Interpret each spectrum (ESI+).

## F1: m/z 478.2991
strong (>30%): 380.3313 [C27H42N+ loss of H2O4S] 478.2985 [C27H44NO4S+ precursor]
medium (5-30%): 381.3353 398.3427 [C27H44NO+ loss of SO3] 399.3447
weak (<5%): 89.0593 364.3034 382.3361 400.3537
Call: Tentative composition C27H44NO4S+. Likely class: Steroids and steroid derivatives. RT = 4.1 min

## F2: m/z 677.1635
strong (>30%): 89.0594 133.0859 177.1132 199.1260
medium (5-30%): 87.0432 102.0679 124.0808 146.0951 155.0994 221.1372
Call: Small ions: 89.0594 C4H9O2+. Often a marker: 89.0594 (polyethylene glycol unit); isomers are possible. RT = 4.4 min

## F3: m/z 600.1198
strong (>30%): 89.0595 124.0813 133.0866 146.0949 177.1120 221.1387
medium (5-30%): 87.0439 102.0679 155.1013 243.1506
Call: Small ions: 89.0595 C4H9O2+, 87.0439 C4H7O2+. Often a marker: 89.0595 (polyethylene glycol unit); isomers are possible. RT = 4.3 min

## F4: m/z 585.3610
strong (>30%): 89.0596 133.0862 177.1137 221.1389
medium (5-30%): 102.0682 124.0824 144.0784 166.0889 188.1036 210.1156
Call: Small ions: 89.0596 C4H9O2+. Often a marker: 89.0596 (polyethylene glycol unit); isomers are possible. RT = 4.1 min

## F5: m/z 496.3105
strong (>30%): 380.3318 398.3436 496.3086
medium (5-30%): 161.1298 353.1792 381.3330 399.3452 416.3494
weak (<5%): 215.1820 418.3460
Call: Tentative composition C27H46NO5S+. RT = 4.1 min

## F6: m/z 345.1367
strong (>30%): 201.0471 [C13H10Cl+ from *C(c1ccccc1)c1ccc(Cl)cc1]
medium (5-30%): 165.0708 [C13H9+] 166.0778 [C13H10+•] 202.0505 203.0441
weak (<5%): 167.0809 193.0750 204.0483 345.1389 [C19H22ClN2O2+ precursor]
Call: Likely De(carboxymethoxy) cetirizine acetic acid, O=C(O)CN1CCN(C(c2ccccc2)c2ccc(Cl)cc2)CC1 (C19H21ClN2O2, [M+H]+). Likely class: Benzene and substituted derivatives. RT = 4.3 min.
Structure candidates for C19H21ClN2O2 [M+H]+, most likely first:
- 78% De(carboxymethoxy) cetirizine acetic acid, O=C(O)CN1CCN(C(c2ccccc2)c2ccc(Cl)cc2)CC1
- 22% something else

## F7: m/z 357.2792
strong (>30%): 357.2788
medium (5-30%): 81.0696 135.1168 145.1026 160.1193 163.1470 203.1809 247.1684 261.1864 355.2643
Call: Composition C24H37O2+; not identified further. RT = 4.3 min

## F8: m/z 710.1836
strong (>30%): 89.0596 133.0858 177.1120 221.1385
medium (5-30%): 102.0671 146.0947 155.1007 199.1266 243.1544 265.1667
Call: Small ions: 89.0596 C4H9O2+. Often a marker: 89.0596 (polyethylene glycol unit); isomers are possible. RT = 4.4 min

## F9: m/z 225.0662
strong (>30%): 179.0609 [C12H7N2+ loss of CH2O2] 207.0553 [C13H7N2O+ loss of H2O] 225.0659 [C13H9N2O2+ precursor]
medium (5-30%): 180.0630 208.0589
weak (<5%): 152.0495 197.0711
Call: Likely phenazine-1-carboxylic acid, O=C(O)c1cccc2nc3ccccc3nc12 (C13H8N2O2, [M+H]+). Likely class: Diazanaphthalenes. RT = 4.2 min.
Structure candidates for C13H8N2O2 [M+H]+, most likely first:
- 90% phenazine-1-carboxylic acid, O=C(O)c1cccc2nc3ccccc3nc12
- 10% something else

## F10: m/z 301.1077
strong (>30%): 121.0290 [C7H5O2+ from *C(=O)c1ccc(O)cc1] 215.0707 [C13H11O3+ from *Oc1ccc(C(=O)c2ccc(O)cc2)cc1] 301.1076 [C17H17O5+ precursor]
medium (5-30%): 216.0726
weak (<5%): 122.0299 283.1804
Call: Likely 2-[4-(4-hydroxybenzoyl)phenoxy]-2-methylpropanoic acid, CC(C)(Oc1ccc(C(=O)c2ccc(O)cc2)cc1)C(=O)O (C17H16O5, [M+H]+). Likely class: Benzene and substituted derivatives. RT = 4.3 min.
Structure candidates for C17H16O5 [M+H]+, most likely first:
- 74% 2-[4-(4-hydroxybenzoyl)phenoxy]-2-methylpropanoic acid, CC(C)(Oc1ccc(C(=O)c2ccc(O)cc2)cc1)C(=O)O
- 26% something else

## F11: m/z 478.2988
strong (>30%): 380.3316 [C27H42N+ loss of H2O4S] 478.2984 [C27H44NO4S+ precursor]
medium (5-30%): 381.3346 398.3423 [C27H44NO+ loss of SO3] 399.3446
weak (<5%): 89.0611 133.0844 177.1101 382.3403 400.3457
Call: Tentative composition C27H44NO4S+. Likely class: Steroids and steroid derivatives. RT = 4.1 min

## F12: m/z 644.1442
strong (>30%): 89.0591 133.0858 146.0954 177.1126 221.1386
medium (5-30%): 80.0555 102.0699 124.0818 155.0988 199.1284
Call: No annotation. RT = 4.3 min

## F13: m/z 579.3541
strong (>30%): 89.0599 133.0855 155.0989 177.1121 221.1408
medium (5-30%): 87.0434 [C4H7O2+] 124.0804 146.0937 199.1284 243.1523
Call: Tentative composition C32H51O9+. A better scan would help confirm this. RT = 4.1 min

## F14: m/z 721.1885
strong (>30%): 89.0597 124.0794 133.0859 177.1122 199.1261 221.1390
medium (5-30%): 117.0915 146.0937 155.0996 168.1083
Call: Small ions: 117.0915 C6H13O2+, 89.0597 C4H9O2+. Often a marker: 89.0597 (polyethylene glycol unit); isomers are possible. RT = 4.4 min

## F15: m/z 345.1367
strong (>30%): 201.0476 [C13H10Cl+ from *C(c1ccccc1)c1ccc(Cl)cc1]
medium (5-30%): 165.0707 [C13H9+] 166.0771 [C13H10+•] 202.0493 203.0428
weak (<5%): 193.0778 204.0456 293.2145 311.2083 345.1378 [C19H22ClN2O2+ precursor]
Call: Likely De(carboxymethoxy) cetirizine acetic acid, O=C(O)CN1CCN(C(c2ccccc2)c2ccc(Cl)cc2)CC1 (C19H21ClN2O2, [M+H]+). Likely class: Benzene and substituted derivatives. RT = 4.2 min.
Structure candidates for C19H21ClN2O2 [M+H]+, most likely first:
- 78% De(carboxymethoxy) cetirizine acetic acid, O=C(O)CN1CCN(C(c2ccccc2)c2ccc(Cl)cc2)CC1
- 22% something else

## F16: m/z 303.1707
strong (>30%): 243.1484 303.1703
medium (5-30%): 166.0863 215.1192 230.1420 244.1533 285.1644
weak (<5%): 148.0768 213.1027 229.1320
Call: Composition C17H23N2O3+; not identified further. RT = 4.4 min

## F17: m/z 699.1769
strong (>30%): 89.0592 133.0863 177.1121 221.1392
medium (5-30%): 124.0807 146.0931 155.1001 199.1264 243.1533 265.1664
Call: Small ions: 89.0592 C4H9O2+. Often a marker: 89.0592 (polyethylene glycol unit); isomers are possible. RT = 4.4 min

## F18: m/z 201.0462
strong (>30%): 165.0699 [C13H9+ loss of HCl] 166.0770 [C13H10+•] 201.0466 [C13H10Cl+ precursor]
medium (5-30%): 124.1254 167.0798
weak (<5%): 168.0498 193.0813 196.0261 198.0777 199.0257
Call: Tentative composition C13H10Cl+. A better scan would help confirm this. RT = 4.2 min.
Structure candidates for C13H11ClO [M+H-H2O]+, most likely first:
- 39% 4-Chlorobenzhydrol, OC(c1ccccc1)c1ccc(Cl)cc1
- 61% something else

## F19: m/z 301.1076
strong (>30%): 121.0285 [C7H5O2+ from *C(=O)c1ccc(O)cc1] 215.0708 [C13H11O3+ from *Oc1ccc(C(=O)c2ccc(O)cc2)cc1]
medium (5-30%): 216.0719 301.1063 [C17H17O5+ precursor]
weak (<5%): 122.0313 217.0779 262.1366 284.1594 299.1473
Call: Likely 2-[4-(4-hydroxybenzoyl)phenoxy]-2-methylpropanoic acid, CC(C)(Oc1ccc(C(=O)c2ccc(O)cc2)cc1)C(=O)O (C17H16O5, [M+H]+). Likely class: Benzene and substituted derivatives. RT = 4.3 min.
Structure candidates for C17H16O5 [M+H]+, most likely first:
- 74% 2-[4-(4-hydroxybenzoyl)phenoxy]-2-methylpropanoic acid, CC(C)(Oc1ccc(C(=O)c2ccc(O)cc2)cc1)C(=O)O
- 26% something else

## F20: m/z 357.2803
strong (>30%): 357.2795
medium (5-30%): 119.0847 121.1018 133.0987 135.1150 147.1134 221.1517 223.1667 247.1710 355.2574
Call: Composition C24H37O2+; not identified further. A better scan would help confirm this. RT = 4.4 min

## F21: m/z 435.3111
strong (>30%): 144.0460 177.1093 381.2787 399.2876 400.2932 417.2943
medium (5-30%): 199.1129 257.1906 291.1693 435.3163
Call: Composition C26H43O5+; not identified further. RT = 4.2 min

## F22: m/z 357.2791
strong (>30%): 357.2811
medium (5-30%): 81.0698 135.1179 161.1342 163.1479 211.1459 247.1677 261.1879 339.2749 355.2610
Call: Composition C24H37O2+; not identified further. RT = 4.4 min

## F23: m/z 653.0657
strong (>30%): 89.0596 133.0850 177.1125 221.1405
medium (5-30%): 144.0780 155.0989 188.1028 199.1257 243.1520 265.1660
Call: Small ions: 89.0596 C4H9O2+. Often a marker: 89.0596 (polyethylene glycol unit); isomers are possible. RT = 4.2 min

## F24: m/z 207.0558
strong (>30%): 179.0605 [C12H7N2+ loss of CO] 207.0560 [C13H7N2O+ precursor]
medium (5-30%): 170.0608 180.0621 197.0703
weak (<5%): 114.8612 152.0486 153.0437 188.0750 198.0801
Call: Composition C13H7N2O+; not identified further. A better scan would help confirm this. RT = 4.1 min

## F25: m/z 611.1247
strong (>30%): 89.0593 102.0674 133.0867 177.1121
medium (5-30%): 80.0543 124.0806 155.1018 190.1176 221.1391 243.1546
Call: Small ions: 89.0593 C4H9O2+. Often a marker: 89.0593 (polyethylene glycol unit); isomers are possible. RT = 4.3 min

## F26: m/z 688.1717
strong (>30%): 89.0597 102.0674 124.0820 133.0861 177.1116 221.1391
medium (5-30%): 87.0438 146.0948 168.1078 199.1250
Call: Small ions: 89.0597 C4H9O2+, 87.0438 C4H7O2+. Often a marker: 89.0597 (polyethylene glycol unit); isomers are possible. RT = 4.4 min

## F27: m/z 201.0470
strong (>30%): 165.0698 [C13H9+ loss of HCl] 166.0771 [C13H10+•] 201.0459 [C13H10Cl+ precursor]
medium (5-30%): 140.0639 193.0783
weak (<5%): 141.0446 155.0162 159.9512 170.0671 191.0539
Call: Composition C13H10Cl+; not identified further. A better scan would help confirm this. RT = 4.3 min.
Structure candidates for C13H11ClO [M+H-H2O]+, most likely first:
- 37% 4-Chlorobenzhydrol, OC(c1ccccc1)c1ccc(Cl)cc1
- 20% (2-chlorophenyl)(phenyl)methanol, OC(c1ccccc1)c1ccccc1Cl
- 43% something else

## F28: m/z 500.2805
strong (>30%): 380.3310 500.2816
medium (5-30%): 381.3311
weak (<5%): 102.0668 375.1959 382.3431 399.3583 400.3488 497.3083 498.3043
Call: Tentative composition C27H43NNaO4S+. RT = 4.1 min

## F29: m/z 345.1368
strong (>30%): 201.0464 [C13H10Cl+ from *C(c1ccccc1)c1ccc(Cl)cc1]
medium (5-30%): 165.0704 [C13H9+] 166.0773 [C13H10+•] 202.0500 203.0437
weak (<5%): 163.0528 167.0822 193.0755 199.0312 345.1328 [C19H22ClN2O2+ precursor]
Call: Likely De(carboxymethoxy) cetirizine acetic acid, O=C(O)CN1CCN(C(c2ccccc2)c2ccc(Cl)cc2)CC1 (C19H21ClN2O2, [M+H]+). Likely class: Benzene and substituted derivatives. RT = 4.2 min.
Structure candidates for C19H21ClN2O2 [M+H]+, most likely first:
- 78% De(carboxymethoxy) cetirizine acetic acid, O=C(O)CN1CCN(C(c2ccccc2)c2ccc(Cl)cc2)CC1
- 22% something else

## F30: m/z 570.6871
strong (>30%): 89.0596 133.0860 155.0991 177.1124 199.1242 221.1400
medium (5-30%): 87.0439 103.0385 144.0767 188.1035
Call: Small ions: 144.0767 C5H10N3O2+, 103.0385 C4H7O3+, 89.0596 C4H9O2+, 87.0439 C4H7O2+. Often a marker: 89.0596 (polyethylene glycol unit); isomers are possible. RT = 4.1 min

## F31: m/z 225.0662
strong (>30%): 179.0609 [C12H7N2+ loss of CH2O2] 207.0553 [C13H7N2O+ loss of H2O] 225.0657 [C13H9N2O2+ precursor]
medium (5-30%): 180.0634 208.0585
weak (<5%): 152.0502 197.0706
Call: Likely phenazine-1-carboxylic acid, O=C(O)c1cccc2nc3ccccc3nc12 (C13H8N2O2, [M+H]+). Likely class: Diazanaphthalenes. RT = 4.1 min.
Structure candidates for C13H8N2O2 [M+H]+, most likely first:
- 89% phenazine-1-carboxylic acid, O=C(O)c1cccc2nc3ccccc3nc12
- 11% something else

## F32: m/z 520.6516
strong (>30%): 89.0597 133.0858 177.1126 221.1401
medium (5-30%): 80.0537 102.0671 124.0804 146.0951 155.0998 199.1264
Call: Small ions: 89.0597 C4H9O2+. Often a marker: 89.0597 (polyethylene glycol unit); isomers are possible. RT = 4.0 min

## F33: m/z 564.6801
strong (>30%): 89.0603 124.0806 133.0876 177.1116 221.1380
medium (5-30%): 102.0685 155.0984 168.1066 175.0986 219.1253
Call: Small ions: 89.0603 C4H9O2+. Often a marker: 89.0603 (polyethylene glycol unit); isomers are possible. RT = 4.1 min

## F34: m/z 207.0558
strong (>30%): 179.0615 [C12H7N2+ loss of CO] 207.0558 [C13H7N2O+ precursor]
medium (5-30%): 180.0648 197.0696
weak (<5%): 85.0251 87.0470 124.0877 128.0515 166.1024 170.0611
Call: Composition C13H7N2O+; not identified further. A better scan would help confirm this. RT = 4.2 min

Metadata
Sample origin: Homo sapiens
Instrument: maXis impact HD
Study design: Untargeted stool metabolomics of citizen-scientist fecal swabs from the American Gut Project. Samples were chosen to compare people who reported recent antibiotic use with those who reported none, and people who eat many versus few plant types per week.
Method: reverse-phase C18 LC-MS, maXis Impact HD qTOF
Extract: 90% ethanol-water
Material: stool (fecal swab)
Study: American Gut Phase 1 - Metabolomics
